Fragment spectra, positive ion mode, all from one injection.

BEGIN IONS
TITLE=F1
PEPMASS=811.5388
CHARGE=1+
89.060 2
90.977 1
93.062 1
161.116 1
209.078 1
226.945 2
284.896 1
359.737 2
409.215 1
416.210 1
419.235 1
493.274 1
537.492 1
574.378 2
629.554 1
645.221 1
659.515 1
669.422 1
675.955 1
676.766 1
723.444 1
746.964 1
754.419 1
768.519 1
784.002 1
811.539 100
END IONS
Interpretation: Best ion formula, uncertain: C39H80NaO15+. Another ion of the same compound would help confirm this. RT 20.3 min.

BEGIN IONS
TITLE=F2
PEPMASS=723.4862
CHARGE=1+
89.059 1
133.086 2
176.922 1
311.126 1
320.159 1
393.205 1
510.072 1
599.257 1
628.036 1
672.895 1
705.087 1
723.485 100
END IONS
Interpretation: Best ion formula, uncertain: C35H72NaO13+. Another ion of the same compound would help confirm this. RT 20.2 min.
Peak formulas, by exact mass: 723.485 C35H72NaO13+ precursor; 133.086 C6H13O3+; 89.059 C4H9O2+

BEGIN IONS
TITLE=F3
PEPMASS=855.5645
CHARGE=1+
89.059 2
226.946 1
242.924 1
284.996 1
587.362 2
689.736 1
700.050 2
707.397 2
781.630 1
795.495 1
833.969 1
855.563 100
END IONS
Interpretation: Best ion formula, uncertain: C41H84NaO16+. Another ion of the same compound would help confirm this. RT 20.4 min.

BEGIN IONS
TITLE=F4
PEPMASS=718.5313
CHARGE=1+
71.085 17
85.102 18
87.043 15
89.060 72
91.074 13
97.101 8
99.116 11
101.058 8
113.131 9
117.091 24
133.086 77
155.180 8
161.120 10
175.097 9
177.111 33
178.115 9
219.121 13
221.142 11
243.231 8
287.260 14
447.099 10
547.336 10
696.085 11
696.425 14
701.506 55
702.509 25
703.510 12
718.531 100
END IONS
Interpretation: [M+NH4]+ of C35H72O13; a weak lead is CCCCCCCCCCCOCCOCCOCCOCCOCCOCCOCCOCCOCCOCCOCCOCCO or something close to it. A better scan would help confirm this. RT 20.3 min.
Possible structures for C35H72O13 [M+NH4]+ (probability): 59% CCCCCCCCCCCOCCOCCOCCOCCOCCOCCOCCOCCOCCOCCOCCOCCO; 41% something else
Peak formulas, by exact mass: 718.531 C35H76NO13+ precursor; 701.506 C35H73O13+ (loss of NH3); 287.260 C20H33N+•; 243.231 C15H31O2+; 175.097 C8H15O4+; 161.120 C11H15N+•; 133.086 C6H13O3+; 117.091 C6H13O2+; 97.101 C7H13+; 91.074 C4H11O2+; 89.060 C4H9O2+; 87.043 C4H7O2+; 71.085 C5H11+

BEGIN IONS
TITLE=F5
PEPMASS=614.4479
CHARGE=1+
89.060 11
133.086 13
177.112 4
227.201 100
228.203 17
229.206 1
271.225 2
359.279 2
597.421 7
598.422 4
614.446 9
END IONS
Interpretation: Likely CCCCCCCCCCCC(=O)OCCOCCOCCOCCOCCOCCOCCOCCOCCO or a close isomer (C30H60O11, [M+NH4]+). Class: Fatty Acyls. RT 20.4 min.
Possible structures for C30H60O11 [M+NH4]+ (probability): 72% CCCCCCCCCCCC(=O)OCCOCCOCCOCCOCCOCCOCCOCCOCCO; 28% something else
Peak formulas, by exact mass: 614.446 C30H64NO11+ precursor; 597.421 C30H61O11+ (loss of NH3); 227.201 C14H27O2+; 133.086 C6H13O3+; 89.060 C4H9O2+

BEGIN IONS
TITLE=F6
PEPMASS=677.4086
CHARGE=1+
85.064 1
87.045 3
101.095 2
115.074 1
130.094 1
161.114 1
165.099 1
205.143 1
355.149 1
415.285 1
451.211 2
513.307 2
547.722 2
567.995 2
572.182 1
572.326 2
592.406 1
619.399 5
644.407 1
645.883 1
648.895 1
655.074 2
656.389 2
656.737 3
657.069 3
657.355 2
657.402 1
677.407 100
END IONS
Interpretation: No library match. No confident formula. Losses from the precursor: HF to 657.402. Low-mass fragments fit 87.045 C4H7O2+. RT 20.3 min.

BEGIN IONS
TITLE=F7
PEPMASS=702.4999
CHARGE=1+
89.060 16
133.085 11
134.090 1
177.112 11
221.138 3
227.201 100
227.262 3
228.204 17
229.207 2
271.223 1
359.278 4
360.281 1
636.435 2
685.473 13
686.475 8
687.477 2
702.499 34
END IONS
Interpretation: Likely CCCCCCCCCCCC(=O)OCCOCCOCCOCCOCCOCCOCCOCCOCCOCCOCCO or a close isomer (C34H68O13, [M+NH4]+). Class: Fatty Acyls. RT 20.4 min.
Possible structures for C34H68O13 [M+NH4]+ (probability): 75% CCCCCCCCCCCC(=O)OCCOCCOCCOCCOCCOCCOCCOCCOCCOCCOCCO; 25% something else
Peak formulas, by exact mass: 702.499 C34H72NO13+ precursor; 685.473 C34H69O13+ (loss of NH3); 227.201 C14H27O2+; 177.112 C8H17O4+; 133.085 C6H13O3+; 89.060 C4H9O2+

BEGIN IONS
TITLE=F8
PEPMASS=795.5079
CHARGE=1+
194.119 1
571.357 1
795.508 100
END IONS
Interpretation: Composition C38H76NaO15+; not identified further. Another ion of the same compound would help confirm this. RT 20.4 min.

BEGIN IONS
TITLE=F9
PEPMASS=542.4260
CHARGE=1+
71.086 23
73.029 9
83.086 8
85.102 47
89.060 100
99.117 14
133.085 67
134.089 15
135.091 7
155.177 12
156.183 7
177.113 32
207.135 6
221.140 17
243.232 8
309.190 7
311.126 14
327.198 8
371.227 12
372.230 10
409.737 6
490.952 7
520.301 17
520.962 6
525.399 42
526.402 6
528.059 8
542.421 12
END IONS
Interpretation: Likely formula C27H56O9 ([M+NH4]+, ion C27H60NO9+). Class: Organooxygen compounds. RT 20.1 min.
Possible structures for C27H56O9 [M+NH4]+ (probability): 44% CCCCCCCCCCCOCCOCCOCCOCCOCCOCCOCCOCCO; 12% CCCCCCCCCCCCOCOCCOCCOCCOCCOCCOCCOCCO; 3% CCCCCCOCCOCCOCCOCCOCCOCCOCCOCCOCCCCC; 41% something else
Peak formulas, by exact mass: 542.421 C27H60NO9+ precursor; 525.399 C27H57O9+ (loss of NH3); 371.227 C16H35O9+; 243.232 C15H31O2+; 221.140 C13H19NO2+•; 177.113 C8H17O4+; 133.085 C6H13O3+; 99.117 C7H15+; 89.060 C4H9O2+; 85.102 C6H13+; 83.086 C6H11+; 73.029 C3H5O2+; 71.086 C5H11+

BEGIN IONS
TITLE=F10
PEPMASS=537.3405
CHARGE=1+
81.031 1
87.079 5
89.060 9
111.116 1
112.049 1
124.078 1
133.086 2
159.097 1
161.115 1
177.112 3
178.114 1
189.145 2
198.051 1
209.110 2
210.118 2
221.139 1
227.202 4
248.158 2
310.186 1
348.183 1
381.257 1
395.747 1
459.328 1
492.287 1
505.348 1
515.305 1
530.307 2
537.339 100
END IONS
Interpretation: Best ion formula, uncertain: C30H49O8+. A better scan would help confirm this. RT 20.1 min.

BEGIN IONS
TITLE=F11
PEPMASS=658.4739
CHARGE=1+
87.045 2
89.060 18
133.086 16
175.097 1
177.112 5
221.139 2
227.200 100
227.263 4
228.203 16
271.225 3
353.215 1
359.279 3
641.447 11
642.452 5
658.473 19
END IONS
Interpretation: [M+NH4]+ of C32H64O12; a weak lead is CCCCCCCCCCCC(=O)OCCOCCOCCOCCOCCOCCOCCOCCOCCOCCO or something close to it. Class: Fatty Acyls. RT 20.4 min.
Possible structures for C32H64O12 [M+NH4]+ (probability): 67% CCCCCCCCCCCC(=O)OCCOCCOCCOCCOCCOCCOCCOCCOCCOCCO; 33% something else
Peak formulas, by exact mass: 658.473 C32H68NO12+ precursor; 641.447 C32H65O12+ (loss of NH3); 227.200 C14H27O2+; 177.112 C8H17O4+; 133.086 C6H13O3+; 89.060 C4H9O2+

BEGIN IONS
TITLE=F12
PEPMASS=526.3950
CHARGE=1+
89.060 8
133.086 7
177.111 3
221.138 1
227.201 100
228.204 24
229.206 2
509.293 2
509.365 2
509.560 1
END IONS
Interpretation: [M+NH4]+ of C26H52O9; a weak lead is CCCCCCCCCCCC(=O)OCCOCCOCCOCCOCCOCCOCCO or something close to it. RT 20.3 min.
Possible structures for C26H52O9 [M+NH4]+ (probability): 68% CCCCCCCCCCCC(=O)OCCOCCOCCOCCOCCOCCOCCO; 32% something else
Peak formulas, by exact mass: 227.201 C14H27O2+; 133.086 C6H13O3+; 89.060 C4H9O2+

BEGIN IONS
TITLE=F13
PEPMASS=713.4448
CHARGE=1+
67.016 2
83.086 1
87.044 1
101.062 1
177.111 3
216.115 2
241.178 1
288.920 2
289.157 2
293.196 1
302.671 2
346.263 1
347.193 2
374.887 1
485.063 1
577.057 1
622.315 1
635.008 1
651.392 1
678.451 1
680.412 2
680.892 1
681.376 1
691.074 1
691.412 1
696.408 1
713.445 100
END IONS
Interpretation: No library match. No confident formula. Low-mass fragments fit 87.044 C4H7O2+, 83.086 C6H11+. RT 20.2 min.

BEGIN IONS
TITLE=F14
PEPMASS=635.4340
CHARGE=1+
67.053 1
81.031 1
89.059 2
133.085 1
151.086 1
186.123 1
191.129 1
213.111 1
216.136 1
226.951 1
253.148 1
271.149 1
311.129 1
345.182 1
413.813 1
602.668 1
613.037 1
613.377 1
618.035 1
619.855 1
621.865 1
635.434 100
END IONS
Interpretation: Best ion formula, uncertain: C31H64NaO11+. Another ion of the same compound would help confirm this. RT 20.1 min.

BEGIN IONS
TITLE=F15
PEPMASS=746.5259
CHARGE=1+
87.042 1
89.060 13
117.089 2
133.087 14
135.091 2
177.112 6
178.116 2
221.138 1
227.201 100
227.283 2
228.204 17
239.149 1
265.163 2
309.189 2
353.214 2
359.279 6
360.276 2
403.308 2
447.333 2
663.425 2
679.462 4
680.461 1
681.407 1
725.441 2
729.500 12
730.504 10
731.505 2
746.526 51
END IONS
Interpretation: Likely CCCCCCCCCCCC(=O)OCCOCCOCCOCCOCCOCCOCCOCCOCCOCCOCCOCCO or a close isomer (C36H72O14, [M+NH4]+). Class: Fatty Acyls. RT 20.4 min.
Possible structures for C36H72O14 [M+NH4]+ (probability): 70% CCCCCCCCCCCC(=O)OCCOCCOCCOCCOCCOCCOCCOCCOCCOCCOCCOCCO; 30% something else
Peak formulas, by exact mass: 746.526 C36H76NO14+ precursor; 729.500 C36H73O14+ (loss of NH3); 359.279 C20H39O5+; 227.201 C14H27O2+; 177.112 C8H17O4+; 133.087 C6H13O3+; 89.060 C4H9O2+

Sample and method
Organism or sample type: Homo sapiens
MS platform: 6540 Q-TOF LC/MS
Treatment: IL-12/IL-18 plus anti-CD3/CD28
Time: 16 h
Material: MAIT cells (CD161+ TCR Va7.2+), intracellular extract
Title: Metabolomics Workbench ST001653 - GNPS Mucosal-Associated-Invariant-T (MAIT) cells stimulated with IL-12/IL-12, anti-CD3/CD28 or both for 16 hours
